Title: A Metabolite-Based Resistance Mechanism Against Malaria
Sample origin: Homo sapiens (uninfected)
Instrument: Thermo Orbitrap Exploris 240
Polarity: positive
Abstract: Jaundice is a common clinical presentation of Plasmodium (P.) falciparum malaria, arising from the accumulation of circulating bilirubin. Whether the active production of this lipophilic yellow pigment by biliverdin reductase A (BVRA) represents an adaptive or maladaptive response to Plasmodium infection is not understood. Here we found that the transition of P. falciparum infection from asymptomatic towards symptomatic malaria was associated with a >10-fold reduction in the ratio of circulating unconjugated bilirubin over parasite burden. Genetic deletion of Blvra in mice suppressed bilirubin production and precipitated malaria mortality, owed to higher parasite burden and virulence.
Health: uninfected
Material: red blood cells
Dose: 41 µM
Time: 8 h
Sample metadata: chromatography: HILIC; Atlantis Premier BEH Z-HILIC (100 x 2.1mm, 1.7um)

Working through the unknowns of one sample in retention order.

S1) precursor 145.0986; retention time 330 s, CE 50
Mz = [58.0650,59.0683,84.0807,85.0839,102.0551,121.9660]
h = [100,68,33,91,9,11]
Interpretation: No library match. No formula scored well. The spectrum may be mixed.

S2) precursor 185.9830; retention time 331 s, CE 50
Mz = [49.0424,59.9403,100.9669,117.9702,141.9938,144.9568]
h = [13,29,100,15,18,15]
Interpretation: Reads as inorganic or metal-containing ion.

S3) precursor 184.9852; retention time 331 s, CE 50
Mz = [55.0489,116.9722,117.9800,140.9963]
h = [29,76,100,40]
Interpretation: Reads as inorganic or metal-containing ion.

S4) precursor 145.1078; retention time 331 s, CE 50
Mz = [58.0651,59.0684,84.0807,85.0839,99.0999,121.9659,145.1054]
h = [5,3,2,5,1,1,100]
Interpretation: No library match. No formula scored well.

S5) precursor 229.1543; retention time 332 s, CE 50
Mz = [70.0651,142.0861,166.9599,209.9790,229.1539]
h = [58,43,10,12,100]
annotation = ["C4H8N+","C7H12NO2+","","","C11H21N2O3+ precursor"]
Interpretation: Ion C11H21N2O3+, likely [M+H]+ of C11H20N2O3; structure open. Class: Carboxylic acids and derivatives.

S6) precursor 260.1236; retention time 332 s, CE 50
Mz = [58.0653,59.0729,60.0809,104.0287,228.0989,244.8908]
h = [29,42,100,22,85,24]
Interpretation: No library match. No formula scored well.

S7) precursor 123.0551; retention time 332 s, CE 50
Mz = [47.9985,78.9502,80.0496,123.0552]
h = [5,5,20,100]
annotation = ["C4+•","","C5H6N+","C6H7N2O+ precursor"]
Interpretation: Ion C6H7N2O+, likely [M+H]+ of C6H6N2O; structure open.
Candidates for C6H6N2O [M+H]+, with the chance of each: Nicotinamide, NC(=O)c1cccnc1 43%; Isonicotinamide, NC(=O)c1ccncc1 12%; 4H-pyrrolo[1,2-e][1,2,5]oxadiazine, C1=NOc2cccn2C1 5%; something else 40%

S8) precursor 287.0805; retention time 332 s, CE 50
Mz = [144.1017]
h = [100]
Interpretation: Tentative composition C9H21O6P2+. A better scan would help confirm this. Much of the strong signal is not assigned to this ion. The spectrum may be mixed.

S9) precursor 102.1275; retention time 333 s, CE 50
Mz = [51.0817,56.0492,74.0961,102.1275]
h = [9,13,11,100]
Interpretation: Ion C6H16N+, likely [M+H]+ of C6H15N; structure open.

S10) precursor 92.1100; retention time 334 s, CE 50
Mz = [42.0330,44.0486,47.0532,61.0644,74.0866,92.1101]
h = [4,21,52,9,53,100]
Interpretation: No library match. No formula scored well. Losses from the precursor: C2H7N to 47.0532.

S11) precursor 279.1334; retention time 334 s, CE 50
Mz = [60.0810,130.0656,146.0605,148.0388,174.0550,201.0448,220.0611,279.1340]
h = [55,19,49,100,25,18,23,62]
annotation = ["C3H10N+","C9H8N+","C9H8NO+","C8H6NO2+","C10H8NO2+","","C11H10NO4+","C14H19N2O4+ precursor"]
Interpretation: Tentative composition C14H19N2O4+.

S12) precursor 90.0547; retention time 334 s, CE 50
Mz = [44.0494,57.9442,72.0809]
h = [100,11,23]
annotation = ["C2H6N+","",""]
Interpretation: Ion C3H8NO2+, likely [M+H]+ of C3H7NO2; structure open.
Candidates for C3H7NO2 [M+H]+, with the chance of each: Alanine, CC(N)C(=O)O 30%; Sarcosine, CNCC(=O)O 3%; something else 67%

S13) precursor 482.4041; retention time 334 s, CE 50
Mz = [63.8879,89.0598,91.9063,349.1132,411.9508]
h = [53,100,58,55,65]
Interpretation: Tentative composition C25H56NO7+. A better scan would help confirm this. Much of the strong signal is not assigned to this ion.

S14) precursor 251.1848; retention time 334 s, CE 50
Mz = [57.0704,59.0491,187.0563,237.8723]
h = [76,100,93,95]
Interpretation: Ion C12H27O5+, likely [M+H]+ of C12H26O5; structure open. Much of the strong signal is not assigned to this ion.

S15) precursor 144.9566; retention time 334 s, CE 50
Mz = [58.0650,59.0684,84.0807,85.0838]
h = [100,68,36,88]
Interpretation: Reads as inorganic or metal-containing ion. A better scan would help confirm this. The spectrum may be mixed.
